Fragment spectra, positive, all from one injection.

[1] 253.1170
Abundant [40-100%]	120.078 / 148.109 [C10H14N+]
Less abundant [10-40%]	84.078 / 110.069 / 121.080 / 126.053 [C6H8NO2+] / 129.099 / 132.081 / 133.086 [C9H11N+•] / 136.073 [C8H10NO+] / 160.074 [C10H10NO+ (loss of C2H7NO3)] / 162.084 / 164.102 / 166.082 / 210.109 [C11H16NO3+ (loss of HNCO)]
Low abundance [0-10%]	112.036 / 150.091 / 192.107
Best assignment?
[M+H]+ of C12H16N2O4; a weak lead is Ser-phe, NC(CO)C(=O)NC(Cc1ccccc1)C(=O)O or something close to it. Class: Carboxylic acids and derivatives. A better scan would help confirm this. (p = 0.69). tR 42 s.
Candidates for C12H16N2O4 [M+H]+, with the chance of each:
  Ser-phe, NC(CO)C(=O)NC(Cc1ccccc1)C(=O)O 26%
  H-Phe-Ser-OH, NC(Cc1ccccc1)C(=O)NC(CO)C(=O)O 4%
  none of these 70%

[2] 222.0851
Abundant [40-100%]	120.078 / 134.057 [C8H8NO+ (loss of C2H4N2O2)]
Less abundant [10-40%]	121.026 [C5H3N3O+•] / 126.053 [C6H8NO2+ (loss of C4H4N2O)]
Low abundance [0-10%]	103.052 [C8H7+] / 106.062 / 107.047 / 118.063 [C8H8N+] / 119.034 / 120.041 / 121.082 / 124.073 / 135.060 / 148.060 / 152.068 / 165.052 [C9H9O3+ (loss of CH3N3)] / 204.074 / 222.086 [precursor]
Annotation?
Ion formula probably C10H12N3O3+. This spectrum alone may not be enough to confirm it. (p = 0.81). tR 44 s.

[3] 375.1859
Abundant [40-100%]	84.043 [C4H6NO+] / 86.094 / 102.052 / 132.099 / 136.037 [C7H6NO2+] / 157.059 [C6H9N2O3+] / 171.073 / 181.059 [C8H9N2O3+] / 197.126 [C10H17N2O2+] / 199.068 [C8H11N2O4+] / 216.096 [C8H14N3O4+] / 226.079 [C9H12N3O4+] / 277.116 [C14H17N2O4+ (loss of CH10N2O3)]
Less abundant [10-40%]	84.079 [C5H10N+] / 129.100 [C6H13N2O+] / 139.048 [C6H7N2O2+] / 201.122 [C9H17N2O3+] / 243.132 [C11H19N2O4+]
Identity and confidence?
C15H27N4O7+; most likely C15H26N4O7 as [M+H]+. No structure assigned. (p = 0.93). tR 44 s.
Candidates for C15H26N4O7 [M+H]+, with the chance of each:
  Glu-Asn-Leu, CC(C)CC(NC(=O)C(CC(N)=O)NC(=O)C(N)CCC(=O)O)C(=O)O 8%
  Asn-Glu-Ile, CCC(C)C(NC(=O)C(CCC(=O)O)NC(=O)C(N)CC(N)=O)C(=O)O 7%
  none of these 85%

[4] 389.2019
Abundant [40-100%]	84.043 [C4H6NO+] / 86.095 [C5H12N+] / 102.053 [C4H8NO2+] / 129.064 [C5H9N2O2+] / 132.100 [C6H14NO2+] / 167.079 [C8H11N2O2+] / 195.074 [C9H11N2O3+] / 197.125 [C10H17N2O2+] / 212.102 / 231.097 [C14H15O3+] / 243.132 [C11H19N2O4+]
Less abundant [10-40%]	84.080 [C5H10N+] / 110.068 / 116.068 [C5H10NO2+] / 120.077 / 129.099 / 188.069 [C11H10NO2+] / 213.085 [C9H13N2O4+]
Best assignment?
[M+H]+ of C16H28N4O7; a weak lead is Glu-Gln-Leu, CC(C)CC(NC(=O)C(CCC(N)=O)NC(=O)C(N)CCC(=O)O)C(=O)O or something close to it. (p = 0.51). tR 59 s.
Candidates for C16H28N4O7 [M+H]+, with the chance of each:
  Glu-Gln-Leu, CC(C)CC(NC(=O)C(CCC(N)=O)NC(=O)C(N)CCC(=O)O)C(=O)O 18%
  Gln-Glu-Ile, CCC(C)C(NC(=O)C(CCC(=O)O)NC(=O)C(N)CCC(N)=O)C(=O)O 6%
  Gln-Glu-Leu, CC(C)CC(NC(=O)C(CCC(=O)O)NC(=O)C(N)CCC(N)=O)C(=O)O 5%
  Glu-Gln-Ile, CCC(C)C(NC(=O)C(CCC(N)=O)NC(=O)C(N)CCC(=O)O)C(=O)O 4%
  none of these 67%

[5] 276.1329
Abundant [40-100%]	132.079 [C9H10N+] / 144.078 / 159.089 [C10H11N2+]
Less abundant [10-40%]	72.080 [C4H10N+] / 86.095 [C5H12N+] / 120.077 / 129.100 [C6H13N2O+] / 130.063 [C9H8N+] / 132.042 / 142.064 [C10H8N+] / 146.059 [C9H8NO+] / 170.058 [C11H8NO+] / 190.085 [C11H12NO2+ (loss of C3H6N2O)]
Low abundance [0-10%]	103.053 [C8H7+] / 110.069 / 117.056 / 185.101 / 231.110 [C13H15N2O2+ (loss of CH3NO)]
What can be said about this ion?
[M+H]+ of C14H17N3O3; a weak lead is tryptophylalanine, CC(NC(=O)C(N)Cc1c[nH]c2ccccc12)C(=O)O or something close to it. Class: Carboxylic acids and derivatives. (p = 0.63). tR 64 s.
Candidates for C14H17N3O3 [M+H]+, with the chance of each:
  tryptophylalanine, CC(NC(=O)C(N)Cc1c[nH]c2ccccc12)C(=O)O 63%
  none of these 37%

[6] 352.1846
Abundant [40-100%]	120.078 / 136.073 [C8H10NO+]
Less abundant [10-40%]	72.079 [C4H10N+] / 84.078 / 102.051 / 110.068 / 116.068 [C5H10NO2+] / 129.100 [C6H13N2O+] / 141.062 / 143.115 [C7H15N2O+] / 144.078 [C10H10N+] / 159.074 [C6H11N2O3+] / 165.051 [C7H7N3O2+•] / 166.083 / 231.111 [C13H15N2O2+] / 263.172 [C15H23N2O2+ (loss of C2H3NO3)] / 309.179 [C16H25N2O4+ (loss of HNCO)]
Low abundance [0-10%]	158.091 [C6H12N3O2+]
Identity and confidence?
C17H26N3O5+; most likely C17H25N3O5 as [M+H]+. No structure assigned. (p = 0.92). tR 72 s.

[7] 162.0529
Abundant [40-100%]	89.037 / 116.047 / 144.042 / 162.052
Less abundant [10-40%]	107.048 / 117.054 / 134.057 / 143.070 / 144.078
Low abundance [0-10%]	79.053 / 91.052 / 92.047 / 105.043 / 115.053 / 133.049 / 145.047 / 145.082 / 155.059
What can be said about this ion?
Losses from the precursor: H2O to 144.042, CO to 134.057, CH2O2 to 116.047. Small ions: 115.053 C9H7+, 107.048 C7H7O+, 105.043 C6H5N2+, 79.053 C6H7+. Formula: undetermined. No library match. tR 90 s.

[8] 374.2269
Abundant [40-100%]	84.079 [C5H10N+] / 86.095 [C5H12N+] / 129.100 [C6H13N2O+] / 199.180
Less abundant [10-40%]	110.066 / 116.068 [C5H10NO2+] / 120.078 / 130.083 / 136.074 [C8H10NO+] / 148.058 [C5H10NO4+] / 187.107 [C11H13N3+•] / 197.164 [C11H21N2O+] / 261.142 [C11H21N2O5+] / 327.197
Low abundance [0-10%]	84.043 [C4H6NO+] / 143.116 [C7H15N2O+] / 372.143 / 372.190
Which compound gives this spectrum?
Ion formula probably C17H32N3O6+. (p = 0.58). tR 92 s.
Candidates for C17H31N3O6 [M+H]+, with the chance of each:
  Leu-Leu-Glu, CC(C)CC(N)C(=O)NC(CC(C)C)C(=O)NC(CCC(=O)O)C(=O)O 30%
  Ile-Ile-Glu, CCC(C)C(N)C(=O)NC(C(=O)NC(CCC(=O)O)C(=O)O)C(C)CC 7%
  Ile-Leu-Glu, CCC(C)C(N)C(=O)NC(CC(C)C)C(=O)NC(CCC(=O)O)C(=O)O 4%
  Leu-Ile-Glu, CCC(C)C(NC(=O)C(N)CC(C)C)C(=O)NC(CCC(=O)O)C(=O)O 4%
  none of these 55%

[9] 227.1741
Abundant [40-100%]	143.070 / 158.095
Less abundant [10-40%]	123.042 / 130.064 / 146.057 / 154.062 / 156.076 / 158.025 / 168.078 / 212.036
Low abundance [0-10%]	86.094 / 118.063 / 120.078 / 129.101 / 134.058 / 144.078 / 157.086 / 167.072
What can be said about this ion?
Ion formula probably C12H23N2O2+. This ion alone may not settle the call. Some main peaks are unassigned, so the spectrum may be mixed. tR 106 s.

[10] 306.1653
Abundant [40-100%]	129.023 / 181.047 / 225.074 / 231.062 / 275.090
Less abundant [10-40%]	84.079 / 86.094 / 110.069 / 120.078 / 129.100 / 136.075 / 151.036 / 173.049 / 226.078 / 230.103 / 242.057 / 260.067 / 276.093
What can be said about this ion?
Small ions: 136.075 C8H10NO+, 86.094 C5H12N+, 84.079 C5H10N+. Formula: undetermined. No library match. tR 113 s.

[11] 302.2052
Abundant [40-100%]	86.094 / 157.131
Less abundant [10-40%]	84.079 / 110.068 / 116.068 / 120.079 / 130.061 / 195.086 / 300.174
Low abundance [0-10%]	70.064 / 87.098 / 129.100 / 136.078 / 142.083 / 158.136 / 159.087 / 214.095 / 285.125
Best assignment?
Ion formula probably C14H28N3O4+. A better scan would help confirm this. tR 124 s.

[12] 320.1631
Abundant [40-100%]	86.095 [C5H12N+] / 143.115 [C7H15N2O+] / 159.111 [C7H15N2O2+]
Less abundant [10-40%]	72.079 [C4H10N+] / 84.079 [C5H10N+] / 110.068 / 114.090 [C6H12NO+] / 116.069 [C5H10NO2+] / 120.078 / 129.100 [C6H13N2O+] / 130.083 / 136.072 / 150.056 [C5H12NO2S+] / 173.125 / 211.086 / 259.119 / 277.130
Low abundance [0-10%]	133.030 [C5H9O2S+]
What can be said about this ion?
C13H26N3O4S+; most likely C13H25N3O4S as [M+H]+. No structure assigned. (p = 0.74). tR 129 s.

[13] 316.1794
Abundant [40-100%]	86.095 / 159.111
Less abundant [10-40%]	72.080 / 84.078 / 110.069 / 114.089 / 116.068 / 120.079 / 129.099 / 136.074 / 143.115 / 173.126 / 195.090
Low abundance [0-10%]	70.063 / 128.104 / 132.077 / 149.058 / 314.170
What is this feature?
Small ions: 86.095 C5H12N+, 72.080 C4H10N+, 70.063 C4H8N+. Formula: undetermined. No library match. tR 129 s.

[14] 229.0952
Abundant [40-100%]	183.090 [C12H11N2+ (loss of CH2O2)]
Less abundant [10-40%]	143.070 / 158.094 [C11H12N+ (loss of C2HNO2)] / 184.092
Low abundance [0-10%]	84.080 / 115.051 / 118.064 / 129.099 / 130.063 [C9H8N+ (loss of C4H5NO2)] / 142.063 [C10H8N+ (loss of C3H5NO2)] / 144.078 / 146.057 / 154.062 [C11H8N+ (loss of C2H5NO2)] / 156.079 [C11H10N+ (loss of C2H3NO2)] / 157.086 / 159.097 / 168.078 [C12H10N+ (loss of CH3NO2)] / 229.096 [precursor]
Identity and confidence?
[M+H]+ of C13H12N2O2; best candidate, uncertain: CC1=NC(C(=O)O)Cc2c1[nH]c1ccccc21. A better scan would help confirm this. (p = 0.51). tR 144 s.
Candidates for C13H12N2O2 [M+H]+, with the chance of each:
  CC1=NC(C(=O)O)Cc2c1[nH]c1ccccc21 51%
  none of these 49%

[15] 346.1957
Abundant [40-100%]	86.095 [C5H12N+] / 129.100 / 141.100 [C7H13N2O+] / 187.105 [C8H15N2O3+] / 201.121 [C9H17N2O3+]
Less abundant [10-40%]	72.079 [C4H10N+] / 84.079 [C5H10N+] / 110.068 / 120.078 / 127.084 / 142.084 [C7H12NO2+] / 155.115 [C8H15N2O+] / 156.100 [C8H14NO2+] / 158.096 / 166.084 [C9H12NO2+] / 186.121 [C8H16N3O2+] / 200.138 [C9H18N3O2+] / 203.119
Best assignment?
[M+H]+ of C15H27N3O6; a weak lead is Leu-Asp-Val, CC(C)CC(N)C(=O)NC(CC(=O)O)C(=O)NC(C(=O)O)C(C)C or something close to it. (p = 0.51). tR 148 s.

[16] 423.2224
Abundant [40-100%]	136.073 [C8H10NO+] / 247.106 [C13H15N2O3+]
Less abundant [10-40%]	84.043 [C4H6NO+] / 84.079 [C5H10N+] / 86.095 [C5H12N+] / 110.068 / 120.078 / 129.099 / 202.084 [C12H12NO2+] / 246.121 [C13H16N3O2+] / 264.132
Low abundance [0-10%]	102.052 / 132.099 / 137.076 / 219.110 [C12H15N2O2+] / 248.108 / 265.119 [C18H17O2+] / 405.214
What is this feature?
[M+H]+ of C20H30N4O6; a weak lead is Gln-Tyr-Leu, CC(C)CC(NC(=O)C(Cc1ccc(O)cc1)NC(=O)C(N)CCC(N)=O)C(=O)O or something close to it. Class: Polypeptides. (p = 0.52). tR 151 s.

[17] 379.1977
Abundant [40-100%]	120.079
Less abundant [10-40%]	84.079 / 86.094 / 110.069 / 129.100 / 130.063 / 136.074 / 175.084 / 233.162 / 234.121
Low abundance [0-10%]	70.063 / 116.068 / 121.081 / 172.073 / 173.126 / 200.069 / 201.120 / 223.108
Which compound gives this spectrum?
Small ions: 130.063 C9H8N+, 116.068 C5H10NO2+, 110.069 C5H8N3+, 86.094 C5H12N+, 84.079 C5H10N+, 70.063 C4H8N+. Formula: undetermined. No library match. tR 151 s.

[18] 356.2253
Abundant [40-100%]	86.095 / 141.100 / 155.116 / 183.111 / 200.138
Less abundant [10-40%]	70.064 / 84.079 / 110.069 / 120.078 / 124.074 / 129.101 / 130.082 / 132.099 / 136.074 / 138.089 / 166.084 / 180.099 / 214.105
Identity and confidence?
Small ions: 86.095 C5H12N+, 84.079 C5H10N+, 70.064 C4H8N+. Formula: undetermined. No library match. tR 164 s.

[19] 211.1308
Abundant [40-100%]	123.042 [C7H7O2+ (loss of C5H12O)] / 149.057 [C9H9O2+ (loss of C3H10O)]
Less abundant [10-40%]	121.063 [C8H9O+ (loss of C4H10O2)]
Low abundance [0-10%]	68.996 / 91.052 / 95.047 / 103.052 / 105.068 / 124.045 / 137.057 / 147.078 / 150.061 / 165.088 [C10H13O2+ (loss of C2H6O)] / 175.073 / 193.083
Annotation?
C12H19O3+; most likely C12H18O3 as [M+H]+. No structure assigned. (p = 0.89). tR 171 s.

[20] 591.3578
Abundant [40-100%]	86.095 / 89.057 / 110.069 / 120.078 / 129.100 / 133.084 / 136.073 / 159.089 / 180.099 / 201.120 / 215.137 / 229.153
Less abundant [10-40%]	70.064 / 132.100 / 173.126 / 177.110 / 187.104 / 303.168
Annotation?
Small ions: 86.095 C5H12N+, 70.064 C4H8N+. Formula: undetermined. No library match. tR 186 s.

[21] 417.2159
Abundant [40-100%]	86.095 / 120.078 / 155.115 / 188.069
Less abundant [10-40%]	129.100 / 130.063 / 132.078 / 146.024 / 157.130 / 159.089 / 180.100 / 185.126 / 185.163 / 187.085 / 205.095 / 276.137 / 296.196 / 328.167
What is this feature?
Small ions: 86.095 C5H12N+. Formula: undetermined. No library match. tR 187 s.

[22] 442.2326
Abundant [40-100%]	299.137 [C17H19N2O3+] / 317.148 [C22H21O2+]
Less abundant [10-40%]	86.095 [C5H12N+] / 120.079 / 136.073 [C8H10NO+] / 180.100 [C10H14NO2+] / 185.163 [C10H21N2O+] / 229.153 [C11H21N2O3+] / 300.142 / 318.150
Low abundance [0-10%]	110.069 / 129.099 / 159.090 [C10H11N2+] / 166.084 [C9H12NO2+] / 213.157 [C11H21N2O2+] / 215.137 [C10H19N2O3+] / 281.126 [C17H17N2O2+] / 316.143
Annotation?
Ion formula probably C24H32N3O5+. (p = 0.53). tR 191 s.

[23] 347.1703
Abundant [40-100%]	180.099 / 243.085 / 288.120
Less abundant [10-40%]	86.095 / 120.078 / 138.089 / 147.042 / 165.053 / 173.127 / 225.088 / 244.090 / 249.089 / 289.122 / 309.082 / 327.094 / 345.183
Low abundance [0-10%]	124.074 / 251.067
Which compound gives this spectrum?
Small ions: 86.095 C5H12N+. Formula candidates: C17H23N4O4+ (score 0.10, explains 73%). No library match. tR 194 s.

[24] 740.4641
Abundant [40-100%]	89.058 [C4H9O2+] / 133.084 [C6H13O3+] / 177.110 [C8H17O4+]
Less abundant [10-40%]	86.095 / 120.078 / 129.099 / 134.086 / 175.093 [C8H15O4+] / 180.099 [C10H14NO2+] / 201.122 / 215.137 / 221.134 [C10H21O5+] / 723.437 / 740.466
Low abundance [0-10%]	87.043 [C4H7O2+] / 131.067 / 229.116 / 724.441
Best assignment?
Ion formula probably C32H70NO17+. (p = 0.74). tR 196 s.

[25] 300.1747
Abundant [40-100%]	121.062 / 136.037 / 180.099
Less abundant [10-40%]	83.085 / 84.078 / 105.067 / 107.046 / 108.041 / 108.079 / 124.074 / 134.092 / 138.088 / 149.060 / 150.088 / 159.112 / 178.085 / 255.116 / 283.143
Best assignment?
Losses from the precursor: C2H7N to 255.116. Small ions: 83.085 C6H11+. Formula: undetermined. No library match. tR 200 s.

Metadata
Species: Homo sapiens
Mass spectrometer: maXis
Material: homogenized human fecal material
Method: positive polarity, maXis Q-TOF
Project: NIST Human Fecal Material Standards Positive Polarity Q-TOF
